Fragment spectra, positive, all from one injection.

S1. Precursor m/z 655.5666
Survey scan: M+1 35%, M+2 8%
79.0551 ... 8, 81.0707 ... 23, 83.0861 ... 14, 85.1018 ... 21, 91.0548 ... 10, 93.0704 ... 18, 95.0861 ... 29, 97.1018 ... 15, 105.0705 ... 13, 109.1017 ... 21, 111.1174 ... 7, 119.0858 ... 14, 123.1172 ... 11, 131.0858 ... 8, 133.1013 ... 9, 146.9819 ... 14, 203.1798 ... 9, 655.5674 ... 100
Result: Best ion formula, uncertain: C43H75O4+. Elutes at 542 s. Energy setting: 25.
Peak formulas, by exact mass: 655.5674 C43H75O4+ (precursor); 203.1798 C15H23+; 133.1013 C10H13+; 131.0858 C10H11+; 123.1172 C9H15+; 119.0858 C9H11+; 111.1174 C8H15+; 109.1017 C8H13+; 105.0705 C8H9+; 97.1018 C7H13+; 95.0861 C7H11+; 93.0704 C7H9+; 91.0548 C7H7+; 85.1018 C6H13+; 83.0861 C6H11+; 81.0707 C6H9+; 79.0551 C6H7+

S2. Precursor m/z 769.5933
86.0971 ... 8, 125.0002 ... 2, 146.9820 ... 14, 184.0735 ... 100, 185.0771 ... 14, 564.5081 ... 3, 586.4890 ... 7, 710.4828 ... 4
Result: Likely the lipid PC O-36:4 (C44H82NO7P, [M+H]+). The selected precursor is its M+1 isotope peak. Estimated probability 0.89. The spectrum may be mixed. Elutes at 543 s. Energy setting: 25.

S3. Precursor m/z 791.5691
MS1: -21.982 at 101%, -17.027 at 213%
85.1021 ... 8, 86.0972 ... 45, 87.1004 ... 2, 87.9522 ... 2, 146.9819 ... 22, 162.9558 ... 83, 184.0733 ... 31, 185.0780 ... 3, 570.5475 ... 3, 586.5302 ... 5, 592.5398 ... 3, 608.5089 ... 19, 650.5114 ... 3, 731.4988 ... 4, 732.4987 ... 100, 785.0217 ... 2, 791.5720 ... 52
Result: Best ion formula, uncertain: C45H80N2O7P+. This ion alone may not settle the call. Estimated probability 0.75. Elutes at 543 s. Energy setting: 25.
Peak formulas, by exact mass: 791.5720 C45H80N2O7P+ (precursor); 732.4987 C42H71NO7P+ (loss of C3H9N); 608.5089 C43H64N2+•; 184.0733 C5H15NO4P+; 86.0972 C5H12N+; 85.1021 C6H13+

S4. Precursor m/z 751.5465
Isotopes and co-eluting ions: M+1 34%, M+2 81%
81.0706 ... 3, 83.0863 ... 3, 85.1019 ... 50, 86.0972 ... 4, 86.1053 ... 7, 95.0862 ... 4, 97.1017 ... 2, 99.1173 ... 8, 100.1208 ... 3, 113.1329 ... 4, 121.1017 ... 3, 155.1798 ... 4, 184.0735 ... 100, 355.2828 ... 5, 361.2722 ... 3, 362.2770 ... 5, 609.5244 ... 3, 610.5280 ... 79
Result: The ion is C43H77NO7P+. Class: Glycerophospholipids. The selected precursor is its M+1 isotope peak. Estimated probability 0.97. Elutes at 543 s. Energy setting: 25.

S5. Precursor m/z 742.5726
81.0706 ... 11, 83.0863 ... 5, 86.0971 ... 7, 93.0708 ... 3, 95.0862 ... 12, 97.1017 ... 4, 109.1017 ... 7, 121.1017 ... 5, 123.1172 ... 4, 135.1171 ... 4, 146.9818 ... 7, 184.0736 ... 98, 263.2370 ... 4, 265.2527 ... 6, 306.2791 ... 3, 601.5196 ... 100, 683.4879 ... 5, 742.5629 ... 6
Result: Best ion formula, uncertain: C42H81NO7P+. Class: Glycerophospholipids. Estimated probability 0.88. The spectrum may be mixed. Elutes at 543 s. Energy setting: 25.
Peak formulas, by exact mass: 184.0736 C5H15NO4P+; 135.1171 C10H15+; 123.1172 C9H15+; 121.1017 C9H13+; 109.1017 C8H13+; 97.1017 C7H13+; 95.0862 C7H11+; 86.0971 C5H12N+; 83.0863 C6H11+; 81.0706 C6H9+

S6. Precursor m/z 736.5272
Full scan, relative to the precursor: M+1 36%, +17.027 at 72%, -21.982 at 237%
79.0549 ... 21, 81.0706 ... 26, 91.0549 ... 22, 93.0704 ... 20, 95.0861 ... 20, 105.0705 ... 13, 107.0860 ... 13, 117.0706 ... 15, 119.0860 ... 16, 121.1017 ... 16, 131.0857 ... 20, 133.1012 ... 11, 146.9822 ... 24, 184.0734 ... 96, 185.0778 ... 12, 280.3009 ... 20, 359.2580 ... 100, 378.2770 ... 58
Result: The ion is C42H75NO7P+. Class: Glycerophospholipids. Estimated probability 0.98. Elutes at 543 s. Energy setting: 25.
Peak formulas, by exact mass: 280.3009 C19H38N+; 184.0734 C5H15NO4P+; 133.1012 C10H13+; 131.0857 C10H11+; 121.1017 C9H13+; 119.0860 C9H11+; 117.0706 C9H9+; 107.0860 C8H11+; 105.0705 C8H9+; 95.0861 C7H11+; 93.0704 C7H9+; 91.0549 C7H7+; 81.0706 C6H9+; 79.0549 C6H7+

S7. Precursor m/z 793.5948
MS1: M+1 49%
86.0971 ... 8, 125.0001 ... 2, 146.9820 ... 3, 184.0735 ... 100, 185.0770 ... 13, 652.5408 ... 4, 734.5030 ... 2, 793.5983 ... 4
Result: Likely the lipid PC O-38:6 (C46H82NO7P, [M+H]+). The selected precursor is its M+1 isotope peak. Estimated probability 0.83. Elutes at 545 s. Energy setting: 25.

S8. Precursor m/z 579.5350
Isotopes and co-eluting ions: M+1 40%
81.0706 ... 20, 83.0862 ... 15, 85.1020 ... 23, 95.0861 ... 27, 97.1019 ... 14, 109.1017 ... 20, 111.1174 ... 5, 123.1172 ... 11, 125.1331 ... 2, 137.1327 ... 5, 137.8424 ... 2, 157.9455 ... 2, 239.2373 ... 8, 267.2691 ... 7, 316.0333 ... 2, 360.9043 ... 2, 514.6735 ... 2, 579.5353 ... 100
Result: C37H71O4+; most likely C37H72O5 as [M+H-H2O]+. No structure assigned. Class: Glycerolipids. Estimated probability 0.87. Elutes at 546 s. Energy setting: 25.
Peak formulas, by exact mass: 579.5353 C37H71O4+ (precursor); 267.2691 C18H35O+; 239.2373 C16H31O+; 137.1327 C10H17+; 125.1331 C9H17+; 123.1172 C9H15+; 111.1174 C8H15+; 109.1017 C8H13+; 97.1019 C7H13+; 95.0861 C7H11+; 85.1020 C6H13+; 83.0862 C6H11+; 81.0706 C6H9+

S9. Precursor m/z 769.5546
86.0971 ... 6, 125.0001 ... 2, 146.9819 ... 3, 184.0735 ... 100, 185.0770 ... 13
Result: Best ion formula, uncertain: C43H79NO8P+. The spectrum may be mixed. Elutes at 546 s. Energy setting: 25.

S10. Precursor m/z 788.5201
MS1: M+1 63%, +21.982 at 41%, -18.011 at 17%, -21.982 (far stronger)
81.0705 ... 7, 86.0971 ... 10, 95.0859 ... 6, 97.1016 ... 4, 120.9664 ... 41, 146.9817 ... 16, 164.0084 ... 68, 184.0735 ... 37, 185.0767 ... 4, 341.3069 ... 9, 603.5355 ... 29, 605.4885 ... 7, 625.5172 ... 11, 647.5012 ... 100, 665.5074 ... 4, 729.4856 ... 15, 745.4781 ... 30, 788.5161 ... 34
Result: Best ion formula, uncertain: C43H76NNaO8P+. Elutes at 546 s. Energy setting: 25.

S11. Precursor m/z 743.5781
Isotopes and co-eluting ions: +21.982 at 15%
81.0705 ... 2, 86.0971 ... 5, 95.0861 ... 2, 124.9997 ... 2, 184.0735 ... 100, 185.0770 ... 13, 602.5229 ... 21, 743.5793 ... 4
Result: Likely the lipid PC O-34:3 (C42H80NO7P, [M+H]+). The selected precursor is its M+1 isotope peak. Estimated probability 0.82. Elutes at 548 s. Energy setting: 25.

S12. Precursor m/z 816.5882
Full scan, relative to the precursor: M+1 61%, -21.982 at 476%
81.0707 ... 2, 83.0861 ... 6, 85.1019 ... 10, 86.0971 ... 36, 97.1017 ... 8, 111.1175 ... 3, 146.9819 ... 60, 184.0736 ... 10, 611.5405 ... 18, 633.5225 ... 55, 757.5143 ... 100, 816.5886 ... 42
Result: The ion is C46H84NNaO7P+. Elutes at 548 s. Energy setting: 25.

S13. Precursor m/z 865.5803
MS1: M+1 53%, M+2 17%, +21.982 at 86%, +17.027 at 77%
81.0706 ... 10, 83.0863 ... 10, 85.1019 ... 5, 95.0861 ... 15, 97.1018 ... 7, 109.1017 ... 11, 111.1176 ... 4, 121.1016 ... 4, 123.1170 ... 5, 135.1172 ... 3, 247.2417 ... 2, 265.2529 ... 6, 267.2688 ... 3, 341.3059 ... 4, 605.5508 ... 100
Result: The ion is C45H86O13P+. Elutes at 549 s. Energy setting: 25.

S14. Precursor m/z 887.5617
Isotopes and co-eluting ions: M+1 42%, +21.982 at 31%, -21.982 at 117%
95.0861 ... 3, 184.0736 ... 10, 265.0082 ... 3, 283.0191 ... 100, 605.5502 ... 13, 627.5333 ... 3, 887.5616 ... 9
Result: The ion is C45H85NaO13P+. Elutes at 549 s. Energy setting: 25.

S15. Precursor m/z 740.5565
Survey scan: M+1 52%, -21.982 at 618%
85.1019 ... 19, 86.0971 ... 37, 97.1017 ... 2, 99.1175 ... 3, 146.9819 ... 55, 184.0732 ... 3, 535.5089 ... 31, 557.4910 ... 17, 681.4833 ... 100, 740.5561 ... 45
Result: Best ion formula, uncertain: C40H80NNaO7P+. Class: Glycerophospholipids. Estimated probability 0.85. Elutes at 550 s. Energy setting: 25.
Peak formulas, by exact mass: 740.5561 C40H80NNaO7P+ (precursor); 535.5089 C33H68NaO3+; 146.9819 C2H5NaO4P+; 86.0971 C5H12N+; 85.1019 C6H13+

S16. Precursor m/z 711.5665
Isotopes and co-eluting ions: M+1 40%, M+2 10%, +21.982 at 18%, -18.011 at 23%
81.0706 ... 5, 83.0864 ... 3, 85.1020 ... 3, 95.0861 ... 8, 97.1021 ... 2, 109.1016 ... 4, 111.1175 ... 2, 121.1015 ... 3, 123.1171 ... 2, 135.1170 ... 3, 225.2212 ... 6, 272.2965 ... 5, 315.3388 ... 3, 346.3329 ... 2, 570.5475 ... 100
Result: Small ions: 95.0861 C7H11+, 81.0706 C6H9+. Candidate ion formulas, none certain: C44H75N2O5+ 0.26. Elutes at 550 s. Energy setting: 25.

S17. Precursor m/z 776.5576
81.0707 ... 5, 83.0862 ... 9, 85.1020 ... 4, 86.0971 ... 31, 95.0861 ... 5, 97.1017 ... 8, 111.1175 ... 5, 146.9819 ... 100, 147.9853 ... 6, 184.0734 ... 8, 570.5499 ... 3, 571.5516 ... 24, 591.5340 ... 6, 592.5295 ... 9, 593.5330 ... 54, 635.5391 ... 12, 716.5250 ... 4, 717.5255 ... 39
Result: Best ion formula, uncertain: C45H79NO7P+. A better scan would help confirm this. The spectrum may be mixed. Elutes at 551 s. Energy setting: 25.

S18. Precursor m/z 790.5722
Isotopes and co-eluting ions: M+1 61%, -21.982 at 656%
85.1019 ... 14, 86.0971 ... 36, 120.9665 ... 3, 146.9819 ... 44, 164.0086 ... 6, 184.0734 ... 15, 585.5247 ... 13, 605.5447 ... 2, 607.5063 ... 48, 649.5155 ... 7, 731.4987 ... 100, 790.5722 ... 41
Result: Best ion formula, uncertain: C44H82NNaO7P+. Elutes at 552 s. Energy setting: 25.

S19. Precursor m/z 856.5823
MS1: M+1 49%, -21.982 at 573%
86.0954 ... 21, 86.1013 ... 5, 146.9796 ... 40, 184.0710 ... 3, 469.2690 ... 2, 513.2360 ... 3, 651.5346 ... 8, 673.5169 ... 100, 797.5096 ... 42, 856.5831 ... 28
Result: A weak lead: PC 40:6, C48H84NO8P, [M+Na]+. Elutes at 552 s. Energy setting: 25.

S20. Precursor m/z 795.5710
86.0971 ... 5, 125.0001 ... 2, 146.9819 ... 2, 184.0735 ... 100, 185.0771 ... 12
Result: Best ion formula, uncertain: C45H81NO8P+. The spectrum may be mixed. Elutes at 553 s. Energy setting: 25.

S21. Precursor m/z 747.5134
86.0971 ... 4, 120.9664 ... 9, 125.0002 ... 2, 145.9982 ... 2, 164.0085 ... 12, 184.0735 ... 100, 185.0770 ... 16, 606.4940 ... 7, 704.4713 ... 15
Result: Best ion formula, uncertain: C41H74NNaO7P+. Class: Glycerophospholipids. The selected precursor is its M+1 isotope peak. Estimated probability 0.71. The spectrum may be mixed. Elutes at 555 s. Energy setting: 25.

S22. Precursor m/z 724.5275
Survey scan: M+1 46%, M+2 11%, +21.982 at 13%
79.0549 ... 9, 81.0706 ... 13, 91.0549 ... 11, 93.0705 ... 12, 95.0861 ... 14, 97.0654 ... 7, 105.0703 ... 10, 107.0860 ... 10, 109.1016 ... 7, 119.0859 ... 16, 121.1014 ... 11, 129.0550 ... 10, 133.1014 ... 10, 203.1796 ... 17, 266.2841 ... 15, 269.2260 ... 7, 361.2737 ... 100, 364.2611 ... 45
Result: The ion is C41H75NO7P+. Elutes at 556 s. Energy setting: 25.

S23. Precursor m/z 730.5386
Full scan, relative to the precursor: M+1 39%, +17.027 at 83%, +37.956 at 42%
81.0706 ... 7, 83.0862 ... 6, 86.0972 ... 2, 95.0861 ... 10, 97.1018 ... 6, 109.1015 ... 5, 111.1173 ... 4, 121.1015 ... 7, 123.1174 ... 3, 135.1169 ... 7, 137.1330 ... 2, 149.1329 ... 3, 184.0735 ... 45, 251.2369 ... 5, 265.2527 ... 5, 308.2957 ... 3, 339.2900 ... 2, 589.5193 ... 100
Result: The ion is C40H77NO8P+. Elutes at 557 s. Energy setting: 25.

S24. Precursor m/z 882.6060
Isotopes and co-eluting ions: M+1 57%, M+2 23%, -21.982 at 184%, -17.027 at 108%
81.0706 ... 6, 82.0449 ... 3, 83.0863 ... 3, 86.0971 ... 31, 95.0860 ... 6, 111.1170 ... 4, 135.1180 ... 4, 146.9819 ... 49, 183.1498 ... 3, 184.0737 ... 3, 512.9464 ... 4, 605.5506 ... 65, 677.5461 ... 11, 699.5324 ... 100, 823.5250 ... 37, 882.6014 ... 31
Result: The ion is C45H89NO13P+. This ion alone may not settle the call. Elutes at 557 s. Energy setting: 25.

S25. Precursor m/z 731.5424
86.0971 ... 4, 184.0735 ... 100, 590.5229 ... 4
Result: Best ion formula, uncertain: C40H77NO8P+. The spectrum may be mixed. Elutes at 559 s. Energy setting: 25.

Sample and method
Species: Homo sapiens
MS platform: Thermo Q Exactive Orbitrap
Genotype: STBD1 knockdown (shSTBD1)
Extract: methanol-chloroform lipid extraction
Strain: RCC4
Material: renal cancer cells
Medium: DMEM with 10% fetal bovine serum
Method: positive ion mode
Dataset: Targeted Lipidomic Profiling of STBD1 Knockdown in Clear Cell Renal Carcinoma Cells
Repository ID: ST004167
